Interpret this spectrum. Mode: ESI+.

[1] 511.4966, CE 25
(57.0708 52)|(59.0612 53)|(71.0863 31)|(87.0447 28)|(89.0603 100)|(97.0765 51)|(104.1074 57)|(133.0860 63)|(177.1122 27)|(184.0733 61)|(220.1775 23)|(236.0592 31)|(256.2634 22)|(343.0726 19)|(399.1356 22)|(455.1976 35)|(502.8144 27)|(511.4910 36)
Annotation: Low-mass fragments fit 104.1074 C5H14NO+, 97.0765 C5H9N2+, 89.0603 C4H9O2+, 87.0447 C4H7O2+, 71.0863 C5H11+, 59.0612 C2H7N2+. Formula: undetermined. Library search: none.

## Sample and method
Source: Mus musculus
Mass spectrometer: Thermo Q Exactive Plus Orbitrap
Study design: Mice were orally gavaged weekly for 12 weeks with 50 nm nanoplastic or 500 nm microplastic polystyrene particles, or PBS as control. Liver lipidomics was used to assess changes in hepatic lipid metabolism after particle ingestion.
This injection: material: liver; treatment: 500 nm polystyrene microplastic; dose: 100 mg/kg body weight weekly; time: 12 weeks; chromatography: None (Direct infusion)
Study: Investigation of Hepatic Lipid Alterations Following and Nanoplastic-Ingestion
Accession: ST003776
